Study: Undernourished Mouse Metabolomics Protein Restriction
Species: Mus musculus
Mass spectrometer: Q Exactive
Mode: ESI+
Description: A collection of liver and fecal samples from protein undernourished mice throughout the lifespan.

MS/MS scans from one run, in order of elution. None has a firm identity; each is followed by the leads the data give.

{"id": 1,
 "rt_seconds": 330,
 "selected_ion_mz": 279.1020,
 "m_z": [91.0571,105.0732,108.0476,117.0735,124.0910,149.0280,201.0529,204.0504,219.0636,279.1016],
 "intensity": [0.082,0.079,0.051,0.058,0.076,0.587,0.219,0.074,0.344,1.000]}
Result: Best ion formula, uncertain: C10H19N2O5S+. This spectrum alone may not be enough to confirm it.

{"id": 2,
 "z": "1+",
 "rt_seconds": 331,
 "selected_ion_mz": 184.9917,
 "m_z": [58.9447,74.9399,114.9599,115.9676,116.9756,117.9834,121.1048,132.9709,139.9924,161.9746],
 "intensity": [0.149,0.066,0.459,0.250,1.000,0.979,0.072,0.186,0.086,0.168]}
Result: Reads as inorganic or metal-containing ion.

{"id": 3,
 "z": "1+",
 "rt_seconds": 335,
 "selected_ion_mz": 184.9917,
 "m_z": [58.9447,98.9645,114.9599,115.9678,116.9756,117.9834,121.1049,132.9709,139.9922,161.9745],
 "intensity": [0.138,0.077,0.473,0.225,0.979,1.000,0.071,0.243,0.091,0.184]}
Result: Reads as inorganic or metal-containing ion.

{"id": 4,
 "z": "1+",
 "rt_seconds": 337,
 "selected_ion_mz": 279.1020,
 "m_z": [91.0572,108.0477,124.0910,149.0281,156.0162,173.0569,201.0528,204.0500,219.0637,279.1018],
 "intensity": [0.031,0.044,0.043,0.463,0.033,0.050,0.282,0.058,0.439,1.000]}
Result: Best ion formula, uncertain: C10H19N2O5S+. This spectrum alone may not be enough to confirm it.

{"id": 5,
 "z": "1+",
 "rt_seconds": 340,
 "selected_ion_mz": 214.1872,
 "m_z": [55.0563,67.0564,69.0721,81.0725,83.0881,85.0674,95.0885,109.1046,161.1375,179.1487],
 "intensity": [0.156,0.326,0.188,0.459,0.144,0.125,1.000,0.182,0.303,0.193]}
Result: Losses from the precursor: H2O + NH3 to 179.1487.

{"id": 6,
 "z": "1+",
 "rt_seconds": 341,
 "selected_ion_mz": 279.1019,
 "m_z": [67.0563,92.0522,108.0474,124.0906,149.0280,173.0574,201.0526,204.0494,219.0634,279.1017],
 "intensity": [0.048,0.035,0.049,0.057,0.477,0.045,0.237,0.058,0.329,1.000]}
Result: Best ion formula, uncertain: C18H15O3+. May be an in-source fragment.

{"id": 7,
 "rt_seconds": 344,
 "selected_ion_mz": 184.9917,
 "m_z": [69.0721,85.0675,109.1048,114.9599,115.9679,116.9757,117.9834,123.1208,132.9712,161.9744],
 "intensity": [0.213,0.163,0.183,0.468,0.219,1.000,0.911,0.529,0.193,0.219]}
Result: Reads as inorganic or metal-containing ion.

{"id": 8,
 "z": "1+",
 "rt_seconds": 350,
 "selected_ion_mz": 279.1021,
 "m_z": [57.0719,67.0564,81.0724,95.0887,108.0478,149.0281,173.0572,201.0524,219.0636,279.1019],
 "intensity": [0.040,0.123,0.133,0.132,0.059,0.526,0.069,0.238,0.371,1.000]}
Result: Best ion formula, uncertain: C10H19N2O5S+. This spectrum alone may not be enough to confirm it.

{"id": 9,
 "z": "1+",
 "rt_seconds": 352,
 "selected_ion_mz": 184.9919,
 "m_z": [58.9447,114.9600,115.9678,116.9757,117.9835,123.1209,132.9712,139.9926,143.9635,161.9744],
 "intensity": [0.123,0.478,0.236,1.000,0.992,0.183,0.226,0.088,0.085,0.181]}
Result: Reads as inorganic or metal-containing ion.

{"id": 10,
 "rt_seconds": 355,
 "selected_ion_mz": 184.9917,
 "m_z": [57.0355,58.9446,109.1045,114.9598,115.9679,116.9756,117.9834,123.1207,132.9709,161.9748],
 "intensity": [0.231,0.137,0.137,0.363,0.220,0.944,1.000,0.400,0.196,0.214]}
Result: Reads as inorganic or metal-containing ion.

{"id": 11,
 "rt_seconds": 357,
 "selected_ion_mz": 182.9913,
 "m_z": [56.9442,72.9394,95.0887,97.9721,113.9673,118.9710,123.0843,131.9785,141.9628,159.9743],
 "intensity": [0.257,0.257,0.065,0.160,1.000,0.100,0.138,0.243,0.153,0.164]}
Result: Reads as inorganic or metal-containing ion.

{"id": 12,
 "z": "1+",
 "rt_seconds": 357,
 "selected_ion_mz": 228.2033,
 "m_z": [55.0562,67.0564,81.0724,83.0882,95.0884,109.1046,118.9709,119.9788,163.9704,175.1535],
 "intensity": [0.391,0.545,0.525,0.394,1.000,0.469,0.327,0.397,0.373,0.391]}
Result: Not annotated.

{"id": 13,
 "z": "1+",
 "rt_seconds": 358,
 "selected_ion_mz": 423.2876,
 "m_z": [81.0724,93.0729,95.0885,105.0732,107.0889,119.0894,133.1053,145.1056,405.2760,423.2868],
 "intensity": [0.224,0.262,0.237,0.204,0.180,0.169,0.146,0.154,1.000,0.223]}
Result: Losses from the precursor: H2O to 405.2760. Tentative formulas, best first: C23H39N2O5+ 0.16.

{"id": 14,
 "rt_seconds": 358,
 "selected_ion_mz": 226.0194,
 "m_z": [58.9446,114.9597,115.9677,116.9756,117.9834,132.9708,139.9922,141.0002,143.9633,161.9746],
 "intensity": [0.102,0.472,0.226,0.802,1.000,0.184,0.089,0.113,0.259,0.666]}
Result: Reads as inorganic or metal-containing ion.

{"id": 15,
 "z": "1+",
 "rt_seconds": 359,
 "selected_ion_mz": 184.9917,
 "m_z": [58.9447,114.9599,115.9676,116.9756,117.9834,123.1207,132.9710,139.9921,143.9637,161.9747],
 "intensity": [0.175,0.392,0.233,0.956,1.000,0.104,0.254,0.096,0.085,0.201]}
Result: Reads as inorganic or metal-containing ion.

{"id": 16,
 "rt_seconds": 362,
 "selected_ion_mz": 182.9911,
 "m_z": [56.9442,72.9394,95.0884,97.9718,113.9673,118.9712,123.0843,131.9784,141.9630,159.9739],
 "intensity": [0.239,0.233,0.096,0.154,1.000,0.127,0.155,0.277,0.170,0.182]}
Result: Reads as inorganic or metal-containing ion.

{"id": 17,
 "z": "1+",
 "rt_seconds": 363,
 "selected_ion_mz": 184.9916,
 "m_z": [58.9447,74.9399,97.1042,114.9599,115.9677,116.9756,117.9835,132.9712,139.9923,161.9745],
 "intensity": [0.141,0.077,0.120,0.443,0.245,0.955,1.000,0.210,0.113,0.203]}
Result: Reads as inorganic or metal-containing ion.

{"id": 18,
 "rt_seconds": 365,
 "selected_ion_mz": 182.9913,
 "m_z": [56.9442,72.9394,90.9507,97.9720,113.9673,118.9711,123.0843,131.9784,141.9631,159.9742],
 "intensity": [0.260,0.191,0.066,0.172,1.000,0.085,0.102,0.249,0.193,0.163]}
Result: Reads as inorganic or metal-containing ion.

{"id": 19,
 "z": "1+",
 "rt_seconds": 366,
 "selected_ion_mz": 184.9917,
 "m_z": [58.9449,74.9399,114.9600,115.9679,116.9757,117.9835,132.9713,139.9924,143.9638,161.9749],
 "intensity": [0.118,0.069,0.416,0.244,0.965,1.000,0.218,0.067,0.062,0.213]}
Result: Reads as inorganic or metal-containing ion.

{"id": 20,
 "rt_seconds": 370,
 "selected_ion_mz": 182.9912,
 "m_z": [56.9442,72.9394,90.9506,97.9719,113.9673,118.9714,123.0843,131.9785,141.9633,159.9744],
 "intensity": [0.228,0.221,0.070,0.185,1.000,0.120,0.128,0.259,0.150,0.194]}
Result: Reads as inorganic or metal-containing ion.

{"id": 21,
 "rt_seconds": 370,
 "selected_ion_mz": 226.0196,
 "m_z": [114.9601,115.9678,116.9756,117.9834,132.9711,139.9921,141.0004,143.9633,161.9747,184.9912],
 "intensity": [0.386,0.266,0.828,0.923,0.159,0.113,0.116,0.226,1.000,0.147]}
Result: Reads as inorganic or metal-containing ion.

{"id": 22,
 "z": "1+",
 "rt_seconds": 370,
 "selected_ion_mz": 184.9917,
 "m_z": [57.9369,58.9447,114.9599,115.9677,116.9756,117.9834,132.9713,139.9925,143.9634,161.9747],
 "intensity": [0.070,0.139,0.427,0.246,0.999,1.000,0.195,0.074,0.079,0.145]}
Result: Reads as inorganic or metal-containing ion.

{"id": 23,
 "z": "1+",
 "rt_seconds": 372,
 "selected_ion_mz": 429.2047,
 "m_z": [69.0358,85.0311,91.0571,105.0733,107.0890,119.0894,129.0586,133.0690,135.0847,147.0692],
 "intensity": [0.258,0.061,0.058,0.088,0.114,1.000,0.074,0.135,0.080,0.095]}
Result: Unknown.

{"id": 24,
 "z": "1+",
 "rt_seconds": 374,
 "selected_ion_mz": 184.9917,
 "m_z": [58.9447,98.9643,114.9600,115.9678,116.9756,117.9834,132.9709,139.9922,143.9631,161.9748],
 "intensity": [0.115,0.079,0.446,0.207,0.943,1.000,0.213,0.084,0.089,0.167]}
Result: Reads as inorganic or metal-containing ion.

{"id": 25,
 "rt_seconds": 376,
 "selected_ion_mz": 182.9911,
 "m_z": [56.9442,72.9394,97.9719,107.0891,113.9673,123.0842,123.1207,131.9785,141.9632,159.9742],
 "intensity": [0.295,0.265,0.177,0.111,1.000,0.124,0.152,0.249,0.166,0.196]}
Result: Reads as inorganic or metal-containing ion.

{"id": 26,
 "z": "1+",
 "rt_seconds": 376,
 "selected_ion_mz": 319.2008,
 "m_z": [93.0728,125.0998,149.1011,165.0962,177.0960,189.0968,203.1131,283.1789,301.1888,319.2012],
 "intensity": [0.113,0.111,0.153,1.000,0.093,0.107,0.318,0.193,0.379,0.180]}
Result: Losses from the precursor: H2O to 301.1888, 2 H2O to 283.1789.

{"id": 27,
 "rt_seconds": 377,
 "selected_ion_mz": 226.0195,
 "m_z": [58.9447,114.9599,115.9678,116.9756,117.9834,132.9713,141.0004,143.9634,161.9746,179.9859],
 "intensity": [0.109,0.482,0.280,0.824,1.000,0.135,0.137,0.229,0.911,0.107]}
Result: Reads as inorganic or metal-containing ion.

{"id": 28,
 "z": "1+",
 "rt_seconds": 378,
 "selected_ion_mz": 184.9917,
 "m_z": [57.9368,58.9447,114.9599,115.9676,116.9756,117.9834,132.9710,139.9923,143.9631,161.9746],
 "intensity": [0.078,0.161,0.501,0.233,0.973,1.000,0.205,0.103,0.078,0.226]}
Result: Reads as inorganic or metal-containing ion.

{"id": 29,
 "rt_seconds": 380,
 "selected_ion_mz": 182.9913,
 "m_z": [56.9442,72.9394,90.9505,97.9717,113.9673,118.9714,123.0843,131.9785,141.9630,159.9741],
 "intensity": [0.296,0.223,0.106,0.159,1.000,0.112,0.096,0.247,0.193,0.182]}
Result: Reads as inorganic or metal-containing ion.

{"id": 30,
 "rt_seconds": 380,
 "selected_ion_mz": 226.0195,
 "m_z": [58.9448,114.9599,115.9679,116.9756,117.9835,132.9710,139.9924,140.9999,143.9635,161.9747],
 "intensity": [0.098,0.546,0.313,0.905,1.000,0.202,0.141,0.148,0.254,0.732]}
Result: Reads as inorganic or metal-containing ion.
